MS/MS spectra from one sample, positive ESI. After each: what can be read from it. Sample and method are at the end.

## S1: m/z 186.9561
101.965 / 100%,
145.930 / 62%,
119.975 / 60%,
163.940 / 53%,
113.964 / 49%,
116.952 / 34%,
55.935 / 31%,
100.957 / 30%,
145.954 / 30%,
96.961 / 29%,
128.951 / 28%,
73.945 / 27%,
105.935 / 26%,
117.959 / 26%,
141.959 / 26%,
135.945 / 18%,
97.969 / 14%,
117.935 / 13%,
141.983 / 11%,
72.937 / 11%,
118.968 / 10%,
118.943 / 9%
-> Reads as inorganic or metal-containing ion. Eluted at 46 s.

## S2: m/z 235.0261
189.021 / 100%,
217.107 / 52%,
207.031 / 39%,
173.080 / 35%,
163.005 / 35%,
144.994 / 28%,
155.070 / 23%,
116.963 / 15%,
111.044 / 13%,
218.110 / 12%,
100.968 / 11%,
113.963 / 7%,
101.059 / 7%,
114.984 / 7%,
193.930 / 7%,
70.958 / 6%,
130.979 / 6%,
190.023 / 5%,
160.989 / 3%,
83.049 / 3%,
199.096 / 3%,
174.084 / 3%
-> Probably not a sample metabolite as such: iron adduct ion, FeC7H15O5+. A better scan would help confirm this. Eluted at 45 s.

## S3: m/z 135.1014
73.065 / 100% <C4H9O+ (C2H6O2 lost)>,
89.060 / 19% <C4H9O2+ (C2H6O lost)>,
74.068 / 4%,
72.937 / 2%,
107.049 / 2%,
117.091 / 2%
-> [M+H]+ of C6H14O3, probably 2-(2-Ethoxyethoxy)ethanol, CCOCCOCCO. Class: Organooxygen compounds. Eluted at 43 s.
Structure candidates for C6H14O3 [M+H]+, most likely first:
2-(2-Ethoxyethoxy)ethanol, CCOCCOCCO, p=0.80
none of these, p=0.20

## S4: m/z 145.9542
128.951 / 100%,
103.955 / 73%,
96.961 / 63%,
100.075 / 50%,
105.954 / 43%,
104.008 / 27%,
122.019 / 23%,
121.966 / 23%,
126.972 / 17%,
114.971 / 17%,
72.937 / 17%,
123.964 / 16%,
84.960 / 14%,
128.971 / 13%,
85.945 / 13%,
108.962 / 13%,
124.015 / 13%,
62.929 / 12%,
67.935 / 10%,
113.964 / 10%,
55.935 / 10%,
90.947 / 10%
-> Reads as inorganic or metal-containing ion. Eluted at 42 s.

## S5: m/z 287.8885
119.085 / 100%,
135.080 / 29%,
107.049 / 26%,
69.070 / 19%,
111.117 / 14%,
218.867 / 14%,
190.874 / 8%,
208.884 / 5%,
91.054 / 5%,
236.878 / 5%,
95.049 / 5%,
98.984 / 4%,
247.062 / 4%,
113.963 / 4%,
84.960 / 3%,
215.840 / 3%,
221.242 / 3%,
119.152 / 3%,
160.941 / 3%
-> Reads as inorganic or metal-containing ion. A better scan would help confirm this. Eluted at 47 s.

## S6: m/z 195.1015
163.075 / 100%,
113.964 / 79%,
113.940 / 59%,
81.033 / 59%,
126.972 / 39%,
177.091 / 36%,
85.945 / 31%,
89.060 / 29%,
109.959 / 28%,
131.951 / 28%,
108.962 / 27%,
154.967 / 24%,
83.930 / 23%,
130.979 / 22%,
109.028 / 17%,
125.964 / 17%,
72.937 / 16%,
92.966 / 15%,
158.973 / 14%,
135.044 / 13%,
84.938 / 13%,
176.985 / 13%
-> C11H15O3+; most likely C11H14O3 as [M+H]+. No structure assigned. Some main peaks are unassigned, so the spectrum may be mixed. Eluted at 46 s.

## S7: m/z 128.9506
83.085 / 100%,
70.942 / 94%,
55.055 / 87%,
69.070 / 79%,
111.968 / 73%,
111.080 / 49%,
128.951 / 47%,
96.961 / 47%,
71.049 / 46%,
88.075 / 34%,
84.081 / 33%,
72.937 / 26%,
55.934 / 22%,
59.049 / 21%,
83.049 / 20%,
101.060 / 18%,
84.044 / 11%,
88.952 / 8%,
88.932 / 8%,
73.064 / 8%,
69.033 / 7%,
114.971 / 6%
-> Formula: undetermined. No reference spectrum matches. Eluted at 47 s.

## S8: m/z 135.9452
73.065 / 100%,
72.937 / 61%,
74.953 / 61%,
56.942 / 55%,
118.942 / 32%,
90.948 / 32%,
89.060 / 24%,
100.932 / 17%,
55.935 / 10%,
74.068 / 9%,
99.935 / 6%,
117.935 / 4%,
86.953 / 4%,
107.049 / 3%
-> Formula: undetermined. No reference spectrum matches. Eluted at 42 s.

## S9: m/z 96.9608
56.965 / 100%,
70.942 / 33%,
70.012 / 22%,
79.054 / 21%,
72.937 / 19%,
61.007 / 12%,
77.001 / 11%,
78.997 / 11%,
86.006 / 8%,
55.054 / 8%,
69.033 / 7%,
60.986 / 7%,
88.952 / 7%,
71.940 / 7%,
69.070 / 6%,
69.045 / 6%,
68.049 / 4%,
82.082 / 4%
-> Formula: undetermined. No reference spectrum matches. Eluted at 42 s.

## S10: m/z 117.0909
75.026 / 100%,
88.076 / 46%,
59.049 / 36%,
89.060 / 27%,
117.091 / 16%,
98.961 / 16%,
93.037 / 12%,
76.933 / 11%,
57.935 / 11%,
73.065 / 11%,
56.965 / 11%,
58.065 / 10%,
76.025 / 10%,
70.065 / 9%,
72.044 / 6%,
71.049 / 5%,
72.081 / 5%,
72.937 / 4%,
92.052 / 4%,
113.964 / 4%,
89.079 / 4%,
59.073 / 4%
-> Tentative composition C6H13O2+. May be an in-source fragment. Some main peaks are unassigned, so the spectrum may be mixed. Eluted at 47 s.

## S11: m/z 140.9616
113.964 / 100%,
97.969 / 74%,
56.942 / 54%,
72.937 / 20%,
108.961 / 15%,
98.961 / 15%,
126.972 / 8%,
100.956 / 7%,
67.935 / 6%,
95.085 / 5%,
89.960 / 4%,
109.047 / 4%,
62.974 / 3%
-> Reads as inorganic or metal-containing ion. Eluted at 43 s.

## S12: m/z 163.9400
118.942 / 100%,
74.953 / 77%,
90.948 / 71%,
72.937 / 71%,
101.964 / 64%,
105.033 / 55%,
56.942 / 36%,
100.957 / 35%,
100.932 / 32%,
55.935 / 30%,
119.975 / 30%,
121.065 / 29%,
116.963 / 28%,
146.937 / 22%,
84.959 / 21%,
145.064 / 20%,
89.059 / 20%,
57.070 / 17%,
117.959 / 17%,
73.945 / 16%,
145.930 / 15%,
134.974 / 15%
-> Reads as inorganic or metal-containing ion. Eluted at 43 s.

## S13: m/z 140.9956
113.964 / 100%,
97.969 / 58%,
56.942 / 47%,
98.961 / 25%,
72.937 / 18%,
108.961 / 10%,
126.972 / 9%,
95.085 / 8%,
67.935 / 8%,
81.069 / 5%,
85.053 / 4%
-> Reads as inorganic or metal-containing ion. Eluted at 43 s.

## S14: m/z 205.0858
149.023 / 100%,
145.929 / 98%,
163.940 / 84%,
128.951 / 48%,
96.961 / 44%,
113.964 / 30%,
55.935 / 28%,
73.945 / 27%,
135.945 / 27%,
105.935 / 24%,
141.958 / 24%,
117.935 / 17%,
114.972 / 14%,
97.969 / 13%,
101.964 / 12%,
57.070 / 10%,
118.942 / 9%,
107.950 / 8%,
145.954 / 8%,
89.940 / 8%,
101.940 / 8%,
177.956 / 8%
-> Tentatively Monobutyl phthalate, CCCCOC(=O)c1ccccc1C(=O)O or a related isomer (C12H14O4, [M+H-H2O]+). Some main peaks are unassigned, so the spectrum may be mixed. Eluted at 45 s.

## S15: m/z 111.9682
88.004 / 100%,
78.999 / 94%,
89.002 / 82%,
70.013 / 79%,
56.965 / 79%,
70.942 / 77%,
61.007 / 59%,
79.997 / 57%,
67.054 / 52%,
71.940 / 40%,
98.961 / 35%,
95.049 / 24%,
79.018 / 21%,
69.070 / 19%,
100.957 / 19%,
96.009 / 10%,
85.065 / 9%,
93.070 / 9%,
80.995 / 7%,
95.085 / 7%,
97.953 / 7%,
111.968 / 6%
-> Formula: undetermined. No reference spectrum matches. Eluted at 42 s.

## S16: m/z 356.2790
161.096 / 100% <C11H13O+>,
249.185 / 86%,
177.091 / 45% <C11H13O2+>,
176.119 / 34% <C12H16O+•>,
118.078 / 18% <C9H10+•>,
175.112 / 8% <C12H15O+>,
250.189 / 6%,
159.080 / 6% <C11H11O+>,
162.099 / 6%,
159.117 / 3%,
160.124 / 2%,
133.101 / 2%
-> [M+NH4]+ of C20H34O4; best candidate, uncertain: 1,4-bis(2-tert-butylperoxypropan-2-yl)benzene, CC(C)(C)OOC(C)(C)c1ccc(C(C)(C)OOC(C)(C)C)cc1. Eluted at 46 s.
Structure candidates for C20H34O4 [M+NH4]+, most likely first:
1,4-bis(2-tert-butylperoxypropan-2-yl)benzene, CC(C)(C)OOC(C)(C)c1ccc(C(C)(C)OOC(C)(C)C)cc1, p=0.57
none of these, p=0.43

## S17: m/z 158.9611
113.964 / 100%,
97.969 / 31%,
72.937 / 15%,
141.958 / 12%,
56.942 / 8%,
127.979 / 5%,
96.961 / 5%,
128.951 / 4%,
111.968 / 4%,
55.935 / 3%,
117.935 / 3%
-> Reads as inorganic or metal-containing ion. Eluted at 44 s.

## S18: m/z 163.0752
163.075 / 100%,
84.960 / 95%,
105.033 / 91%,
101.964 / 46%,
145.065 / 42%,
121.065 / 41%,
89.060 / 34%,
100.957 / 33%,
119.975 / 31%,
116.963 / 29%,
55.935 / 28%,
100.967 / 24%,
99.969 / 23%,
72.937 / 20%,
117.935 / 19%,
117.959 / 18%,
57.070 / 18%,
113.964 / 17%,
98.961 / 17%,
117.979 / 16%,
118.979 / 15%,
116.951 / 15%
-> C10H11O2+; most likely C10H10O2 as [M+H]+. No structure assigned. Some main peaks are unassigned, so the spectrum may be mixed. Eluted at 45 s.

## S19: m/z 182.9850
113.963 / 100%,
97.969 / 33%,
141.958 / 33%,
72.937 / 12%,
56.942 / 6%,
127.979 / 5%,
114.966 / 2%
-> Reads as inorganic or metal-containing ion. Eluted at 45 s.

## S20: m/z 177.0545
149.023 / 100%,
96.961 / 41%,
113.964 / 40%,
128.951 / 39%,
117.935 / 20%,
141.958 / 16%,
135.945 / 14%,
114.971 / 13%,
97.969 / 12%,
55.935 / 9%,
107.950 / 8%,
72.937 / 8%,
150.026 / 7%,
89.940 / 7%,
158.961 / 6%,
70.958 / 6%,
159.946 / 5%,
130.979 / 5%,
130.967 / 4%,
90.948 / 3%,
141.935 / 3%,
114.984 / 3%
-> [M+H-H2O]+ of C10H10O4; best candidate, uncertain: Monoethyl phthalate, CCOC(=O)c1ccccc1C(=O)O. Some main peaks are unassigned, so the spectrum may be mixed. Eluted at 44 s.

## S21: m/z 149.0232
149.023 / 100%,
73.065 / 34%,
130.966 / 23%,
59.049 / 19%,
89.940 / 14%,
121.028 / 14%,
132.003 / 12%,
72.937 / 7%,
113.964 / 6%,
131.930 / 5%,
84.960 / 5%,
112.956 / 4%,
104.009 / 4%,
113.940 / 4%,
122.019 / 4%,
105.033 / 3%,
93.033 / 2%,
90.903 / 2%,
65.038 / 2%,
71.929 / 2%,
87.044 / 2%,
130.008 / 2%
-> Tentative composition C8H5O3+. May be an in-source fragment. Eluted at 44 s.

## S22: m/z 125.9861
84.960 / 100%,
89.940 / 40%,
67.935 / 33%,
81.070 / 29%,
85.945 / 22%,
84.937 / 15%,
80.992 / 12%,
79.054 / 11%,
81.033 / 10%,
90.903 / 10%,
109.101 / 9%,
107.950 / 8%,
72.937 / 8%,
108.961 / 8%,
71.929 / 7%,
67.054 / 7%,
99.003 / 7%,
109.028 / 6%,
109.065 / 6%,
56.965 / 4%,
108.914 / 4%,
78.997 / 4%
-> Formula: undetermined. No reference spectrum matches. Eluted at 44 s.

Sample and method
The study covers: Aspergillaceae sp., Meruliaceae sp.
Acquired on: Q Exactive Plus
Preparation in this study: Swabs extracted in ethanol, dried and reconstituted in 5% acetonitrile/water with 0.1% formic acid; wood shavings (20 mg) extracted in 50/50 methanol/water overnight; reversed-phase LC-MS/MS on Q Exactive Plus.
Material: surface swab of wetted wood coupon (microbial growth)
Method: reverse phase LC-MS/MS, Q Exactive Plus
Extract: ethanol swab extract
Study: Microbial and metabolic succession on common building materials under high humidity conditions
